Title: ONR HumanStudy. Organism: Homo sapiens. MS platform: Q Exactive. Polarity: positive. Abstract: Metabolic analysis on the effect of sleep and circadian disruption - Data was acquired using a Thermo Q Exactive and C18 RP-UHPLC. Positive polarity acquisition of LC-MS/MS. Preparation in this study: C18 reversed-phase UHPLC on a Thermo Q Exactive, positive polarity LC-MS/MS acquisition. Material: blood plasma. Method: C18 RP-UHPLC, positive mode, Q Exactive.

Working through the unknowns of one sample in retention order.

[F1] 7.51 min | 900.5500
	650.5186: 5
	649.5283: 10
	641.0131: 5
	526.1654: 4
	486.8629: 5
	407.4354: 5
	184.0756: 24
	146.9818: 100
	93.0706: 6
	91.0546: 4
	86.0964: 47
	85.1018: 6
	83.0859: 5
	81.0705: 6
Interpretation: Likely the lipid PC 44:12 (C52H80NO8P, [M+Na]+). This ion alone may not settle the call.
Fragment ions: m/z 81.0705 C6H9+ | m/z 83.0859 C6H11+ | m/z 85.1018 C6H13+ | m/z 86.0964 C5H12N+ | m/z 91.0546 C7H7+ | m/z 93.0706 C7H9+ | m/z 146.9818 C2H5NaO4P+ | m/z 184.0756 C12H10NO+ | m/z 526.1654 C27H29NO8P+

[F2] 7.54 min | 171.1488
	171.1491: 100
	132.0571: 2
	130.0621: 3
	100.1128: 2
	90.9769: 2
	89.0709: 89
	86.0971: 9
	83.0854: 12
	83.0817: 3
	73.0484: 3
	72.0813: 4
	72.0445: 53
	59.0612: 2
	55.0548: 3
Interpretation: Ion C9H19N2O+, likely [M+H]+ of C9H18N2O; structure open.
Chance of each structure for C9H18N2O [M+H]+: 3-Cyclohexyl-1,1-dimethylurea, CN(C)C(=O)NC1CCCCC1, p=22% | none of these, p=78%
Fragment ions: m/z 72.0445 C3H6NO+ loss of C6H13N | m/z 72.0813 C4H10N+ loss of C5H9NO | m/z 83.0854 C6H11+ loss of C3H8N2O | m/z 86.0971 C5H12N+ loss of C4H7NO | m/z 89.0709 C3H9N2O+ loss of C6H10 | m/z 171.1491 C9H19N2O+ (precursor)

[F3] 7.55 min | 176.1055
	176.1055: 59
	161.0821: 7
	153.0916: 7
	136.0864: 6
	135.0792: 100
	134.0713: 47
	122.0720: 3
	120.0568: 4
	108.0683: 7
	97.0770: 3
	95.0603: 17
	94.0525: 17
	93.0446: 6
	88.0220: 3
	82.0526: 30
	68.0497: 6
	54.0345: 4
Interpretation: Ion formula probably C11H14NO+. A better scan would help confirm this.

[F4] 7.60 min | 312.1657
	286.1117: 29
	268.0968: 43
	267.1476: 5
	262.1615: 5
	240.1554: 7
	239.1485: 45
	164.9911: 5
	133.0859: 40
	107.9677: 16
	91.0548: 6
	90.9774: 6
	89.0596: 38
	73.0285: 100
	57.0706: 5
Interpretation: Ion C12H26NO8+, likely [M+NH4]+ of C12H22O8; structure open.
Chance of each structure for C12H22O8 [M+NH4]+: O=COCCOCCOCCOCCOCCOC=O (in silico), p=16% | O=C(O)CCOCCOCCOCCOCCC(=O)O, p=5% | none of these, p=79%
Fragment ions: m/z 57.0706 C4H9+ | m/z 73.0285 C3H5O2+ | m/z 89.0596 C4H9O2+ | m/z 91.0548 C7H7+ | m/z 133.0859 C6H13O3+ | m/z 239.1485 C10H23O6+ loss of C2H3NO2

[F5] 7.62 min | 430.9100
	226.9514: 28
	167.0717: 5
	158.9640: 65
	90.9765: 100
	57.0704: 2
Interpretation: Reads as inorganic or metal-containing ion.

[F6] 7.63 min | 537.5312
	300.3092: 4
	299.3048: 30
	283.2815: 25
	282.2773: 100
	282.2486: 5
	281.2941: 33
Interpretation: [M+H]+ of C34H68N2O2; a weak lead is N-[2-(hexadecanoylamino)ethyl]hexadecanamide, CCCCCCCCCCCCCCCC(=O)NCCNC(=O)CCCCCCCCCCCCCCC or something close to it. Class: Fatty Acyls.
Chance of each structure for C34H68N2O2 [M+H]+: N-[2-(hexadecanoylamino)ethyl]hexadecanamide, CCCCCCCCCCCCCCCC(=O)NCCNC(=O)CCCCCCCCCCCCCCC, p=68% | none of these, p=32%
Fragment ions: m/z 281.2941 C18H37N2+ | m/z 282.2773 C18H36NO+ | m/z 299.3048 C18H39N2O+

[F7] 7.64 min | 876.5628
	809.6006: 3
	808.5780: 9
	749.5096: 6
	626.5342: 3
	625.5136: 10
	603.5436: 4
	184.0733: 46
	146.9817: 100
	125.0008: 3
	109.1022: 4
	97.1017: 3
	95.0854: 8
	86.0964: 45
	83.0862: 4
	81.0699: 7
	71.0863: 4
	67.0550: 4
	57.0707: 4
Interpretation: By mass alone: 95.0854 C7H11+, 86.0964 C5H12N+, 81.0699 C6H9+.

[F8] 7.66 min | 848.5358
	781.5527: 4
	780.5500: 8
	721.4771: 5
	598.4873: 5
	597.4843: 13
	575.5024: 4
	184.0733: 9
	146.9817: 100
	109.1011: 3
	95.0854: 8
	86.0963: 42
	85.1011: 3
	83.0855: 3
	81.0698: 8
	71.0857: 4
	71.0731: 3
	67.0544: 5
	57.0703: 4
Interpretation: Ion formula probably C45H80NNaO10P+. This ion alone may not settle the call.
Fragment ions: m/z 57.0703 C4H9+ | m/z 67.0544 C5H7+ | m/z 71.0857 C5H11+ | m/z 81.0698 C6H9+ | m/z 86.0963 C5H12N+ | m/z 95.0854 C7H11+ | m/z 146.9817 C2H5NaO4P+

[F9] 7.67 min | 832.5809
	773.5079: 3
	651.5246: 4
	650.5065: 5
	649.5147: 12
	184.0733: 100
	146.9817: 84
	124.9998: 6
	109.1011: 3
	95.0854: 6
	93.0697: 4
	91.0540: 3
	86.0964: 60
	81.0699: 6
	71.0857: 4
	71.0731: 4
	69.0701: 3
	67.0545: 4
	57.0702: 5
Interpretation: Ion formula probably C46H84NNaO8P+. Class: Glycerophospholipids.
Fragment ions: m/z 57.0702 C4H9+ | m/z 67.0545 C5H7+ | m/z 81.0699 C6H9+ | m/z 86.0964 C5H12N+ | m/z 95.0854 C7H11+ | m/z 146.9817 C2H5NaO4P+

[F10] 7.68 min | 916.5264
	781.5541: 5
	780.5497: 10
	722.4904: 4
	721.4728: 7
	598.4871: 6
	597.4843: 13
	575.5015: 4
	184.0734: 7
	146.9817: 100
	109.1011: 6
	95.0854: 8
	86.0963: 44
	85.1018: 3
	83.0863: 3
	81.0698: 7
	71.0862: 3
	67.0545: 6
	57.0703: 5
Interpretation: By mass alone: 109.1011 C8H13+, 95.0854 C7H11+, 86.0963 C5H12N+, 81.0698 C6H9+, 67.0545 C5H7+, 57.0703 C4H9+.

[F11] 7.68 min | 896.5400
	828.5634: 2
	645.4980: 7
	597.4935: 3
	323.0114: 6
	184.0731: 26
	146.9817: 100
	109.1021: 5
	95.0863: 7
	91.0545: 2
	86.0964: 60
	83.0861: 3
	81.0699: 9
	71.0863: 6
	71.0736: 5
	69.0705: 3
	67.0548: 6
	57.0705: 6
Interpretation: By mass alone: 95.0863 C7H11+, 86.0964 C5H12N+, 81.0699 C6H9+, 71.0863 C5H11+, 67.0548 C5H7+, 57.0705 C4H9+.

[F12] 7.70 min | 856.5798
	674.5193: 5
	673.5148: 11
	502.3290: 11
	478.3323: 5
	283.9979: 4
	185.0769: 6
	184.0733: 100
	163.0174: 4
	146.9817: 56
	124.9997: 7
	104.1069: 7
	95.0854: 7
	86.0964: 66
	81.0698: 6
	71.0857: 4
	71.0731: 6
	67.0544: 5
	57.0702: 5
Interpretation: Ion formula probably C48H84NNaO8P+. Class: Glycerophospholipids.
Fragment ions: m/z 57.0702 C4H9+ | m/z 67.0544 C5H7+ | m/z 71.0857 C5H11+ | m/z 81.0698 C6H9+ | m/z 86.0964 C5H12N+ | m/z 95.0854 C7H11+ | m/z 104.1069 C5H14NO+ | m/z 146.9817 C2H5NaO4P+

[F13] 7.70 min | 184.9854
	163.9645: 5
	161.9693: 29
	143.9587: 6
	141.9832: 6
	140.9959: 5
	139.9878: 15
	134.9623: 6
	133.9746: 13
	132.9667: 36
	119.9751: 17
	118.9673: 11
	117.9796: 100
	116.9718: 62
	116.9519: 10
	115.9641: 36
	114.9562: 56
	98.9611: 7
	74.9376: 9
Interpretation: Reads as inorganic or metal-containing ion.

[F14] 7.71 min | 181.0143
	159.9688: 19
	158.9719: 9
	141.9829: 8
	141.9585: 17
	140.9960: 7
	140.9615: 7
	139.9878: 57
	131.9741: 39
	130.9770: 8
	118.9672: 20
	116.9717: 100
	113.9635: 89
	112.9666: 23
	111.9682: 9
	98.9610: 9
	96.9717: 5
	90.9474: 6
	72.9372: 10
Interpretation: Reads as inorganic or metal-containing ion.

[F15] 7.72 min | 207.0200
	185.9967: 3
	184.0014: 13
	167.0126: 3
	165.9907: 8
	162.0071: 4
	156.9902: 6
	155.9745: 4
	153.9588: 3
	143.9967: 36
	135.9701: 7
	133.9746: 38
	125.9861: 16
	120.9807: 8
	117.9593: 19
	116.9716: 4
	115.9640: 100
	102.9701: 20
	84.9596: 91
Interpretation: Reads as inorganic or metal-containing ion.
